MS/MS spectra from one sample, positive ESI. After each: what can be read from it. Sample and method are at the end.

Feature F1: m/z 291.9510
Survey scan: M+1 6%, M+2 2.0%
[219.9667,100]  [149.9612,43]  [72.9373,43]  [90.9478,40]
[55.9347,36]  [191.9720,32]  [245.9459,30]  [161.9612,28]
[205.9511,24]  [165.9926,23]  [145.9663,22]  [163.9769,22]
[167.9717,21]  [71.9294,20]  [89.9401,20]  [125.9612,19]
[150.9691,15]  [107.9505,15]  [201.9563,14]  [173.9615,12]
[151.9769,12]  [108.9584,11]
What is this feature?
Reads as inorganic or metal-containing ion. Confidence 0.80. RT 1.3 min. CE 40.

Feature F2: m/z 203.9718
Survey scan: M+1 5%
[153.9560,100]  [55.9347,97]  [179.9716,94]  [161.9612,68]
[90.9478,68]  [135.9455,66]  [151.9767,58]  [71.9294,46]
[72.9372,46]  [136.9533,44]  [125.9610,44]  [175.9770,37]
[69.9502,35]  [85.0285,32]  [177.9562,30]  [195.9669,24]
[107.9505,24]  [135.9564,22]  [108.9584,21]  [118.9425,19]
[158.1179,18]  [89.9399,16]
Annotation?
Reads as inorganic or metal-containing ion. Confidence 0.65. RT 1.4 min. CE 40.

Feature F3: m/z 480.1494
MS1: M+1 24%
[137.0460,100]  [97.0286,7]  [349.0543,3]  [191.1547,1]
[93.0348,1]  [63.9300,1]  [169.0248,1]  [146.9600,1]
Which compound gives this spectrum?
No confident match or formula. RT 1.6 min. CE 40.

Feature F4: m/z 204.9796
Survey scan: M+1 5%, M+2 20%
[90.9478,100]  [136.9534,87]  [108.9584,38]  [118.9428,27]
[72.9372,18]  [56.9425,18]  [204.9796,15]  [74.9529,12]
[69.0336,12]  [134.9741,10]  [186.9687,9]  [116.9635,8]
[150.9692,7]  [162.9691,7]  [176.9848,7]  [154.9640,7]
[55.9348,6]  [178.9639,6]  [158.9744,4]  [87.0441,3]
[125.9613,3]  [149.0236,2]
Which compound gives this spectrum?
Reads as inorganic or metal-containing ion. Confidence 0.80. RT 1.4 min. CE 40.

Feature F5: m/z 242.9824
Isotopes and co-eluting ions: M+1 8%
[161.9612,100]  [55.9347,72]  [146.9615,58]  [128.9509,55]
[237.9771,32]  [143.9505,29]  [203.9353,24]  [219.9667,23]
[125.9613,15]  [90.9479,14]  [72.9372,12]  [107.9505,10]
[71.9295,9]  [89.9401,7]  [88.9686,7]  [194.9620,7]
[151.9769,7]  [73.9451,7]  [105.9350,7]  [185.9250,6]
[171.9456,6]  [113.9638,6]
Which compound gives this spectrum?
Reads as inorganic or metal-containing ion. Confidence 0.80. RT 1.5 min. CE 40.

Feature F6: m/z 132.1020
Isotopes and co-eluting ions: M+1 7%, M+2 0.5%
[86.0965,100](C5H12N+)  [69.0701,5](C5H9+)  [132.1021,1](C6H14NO2+ (precursor))
What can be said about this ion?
[M+H]+ of C6H13NO2; a weak lead is Isoleucine, CCC(C)C(N)C(=O)O or something close to it. Likely class: Carboxylic acids and derivatives. Confidence 0.53. RT 1.4 min. CE 40.
Ranked candidates for C6H13NO2 [M+H]+: Isoleucine, CCC(C)C(N)C(=O)O: 0.53 | Leucine, CC(C)CC(N)C(=O)O: 0.09 | Norleucine, CCCCC(N)C(=O)O: 0.03 | none of these: 0.35

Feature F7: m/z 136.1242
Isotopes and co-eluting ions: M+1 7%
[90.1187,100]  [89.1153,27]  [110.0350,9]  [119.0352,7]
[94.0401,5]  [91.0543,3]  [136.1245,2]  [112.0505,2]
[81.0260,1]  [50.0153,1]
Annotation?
Mass differences fit CH2O2 to 90.1187. RT 1.6 min. CE 40.

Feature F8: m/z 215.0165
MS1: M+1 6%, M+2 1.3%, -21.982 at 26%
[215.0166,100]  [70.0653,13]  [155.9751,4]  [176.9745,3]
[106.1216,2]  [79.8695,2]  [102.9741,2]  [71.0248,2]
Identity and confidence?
Unassigned. RT 1.3 min. CE 40.

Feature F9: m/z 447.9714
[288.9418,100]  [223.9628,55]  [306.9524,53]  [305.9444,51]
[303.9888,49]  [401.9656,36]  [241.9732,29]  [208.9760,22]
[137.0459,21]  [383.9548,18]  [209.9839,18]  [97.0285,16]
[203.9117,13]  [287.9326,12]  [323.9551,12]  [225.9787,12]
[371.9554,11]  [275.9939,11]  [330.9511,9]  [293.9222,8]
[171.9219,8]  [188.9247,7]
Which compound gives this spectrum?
Reads as inorganic or metal-containing ion. Confidence 0.80. RT 1.6 min. CE 40.

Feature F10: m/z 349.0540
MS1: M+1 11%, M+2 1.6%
[137.0460,100](C5H5N4O+ (*n1cnc2c(=O)nc[nH]c21))  [97.0286,9](C5H5O2+)  [110.0350,1]  [119.0353,1]
Which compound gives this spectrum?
[M+H]+ of C10H13N4O8P, probably Inosine-5'-monophosphate, O=c1nc[nH]c2c1ncn2C1OC(COP(=O)(O)O)C(O)C1O. Likely class: Purine nucleotides. Confidence 0.88. RT 1.6 min. CE 40.
Ranked candidates for C10H13N4O8P [M+H]+: Inosine-5'-monophosphate, O=c1nc[nH]c2c1ncn2C1OC(COP(=O)(O)O)C(O)C1O: 0.88 | none of these: 0.12

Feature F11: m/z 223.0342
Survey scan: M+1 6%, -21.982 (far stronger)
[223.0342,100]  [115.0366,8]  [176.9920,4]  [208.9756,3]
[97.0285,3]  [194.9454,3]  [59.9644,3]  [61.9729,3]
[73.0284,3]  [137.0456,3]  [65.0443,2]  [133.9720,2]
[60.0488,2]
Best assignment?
Ion formula C5H13NaO6P+; adduct and structure open. This ion alone may not settle the call. RT 1.4 min. CE 40.

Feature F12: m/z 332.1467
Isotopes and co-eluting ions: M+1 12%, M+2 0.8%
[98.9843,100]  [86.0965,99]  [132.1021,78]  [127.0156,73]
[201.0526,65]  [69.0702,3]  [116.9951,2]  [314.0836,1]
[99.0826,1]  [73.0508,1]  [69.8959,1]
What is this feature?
Formula candidates: C11H27NO8P+, score 0.47; C16H23NNaO5+, score 0.11. RT 1.4 min. CE 40.

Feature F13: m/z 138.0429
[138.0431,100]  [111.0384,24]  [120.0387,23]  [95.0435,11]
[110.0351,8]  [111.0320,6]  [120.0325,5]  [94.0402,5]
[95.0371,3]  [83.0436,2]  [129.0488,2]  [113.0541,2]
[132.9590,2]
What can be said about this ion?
Unknown. The spectrum may be mixed. RT 1.7 min. CE 40.

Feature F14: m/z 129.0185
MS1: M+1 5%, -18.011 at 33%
[68.9973,100](C3HO2+)  [87.0079,8](C3H3O3+)  [129.0184,7](C5H5O4+ (precursor))  [55.9347,5]
[113.9641,1]
Annotation?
Best ion formula, uncertain: C5H5O4+. May be an in-source fragment. Confidence 0.79. RT 1.3 min. CE 40.

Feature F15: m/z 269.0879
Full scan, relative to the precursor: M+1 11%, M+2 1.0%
[137.0459,100](C5H5N4O+)
Identity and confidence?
Ion formula C10H13N4O5+; adduct and structure open. A better scan would help confirm this. Confidence 0.98. RT 1.6 min. CE 40.
Ranked candidates for C10H12N4O5 [M+H]+: Inosine, O=c1nc[nH]c2c1ncn2C1OC(CO)C(O)C1O: 0.29 | Allopurinol riboside, OCC1OC(n2ncc3c(O)ncnc32)C(O)C1O: 0.05 | none of these: 0.66

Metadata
Species: Mus musculus
Instrument: Thermo Q Exactive HF hybrid Orbitrap
Material: brown adipose tissue
Time: 2 days
Method: positive mode, BEH C18
Treatment: cold exposure 4 C
Genotype: wild type
Title: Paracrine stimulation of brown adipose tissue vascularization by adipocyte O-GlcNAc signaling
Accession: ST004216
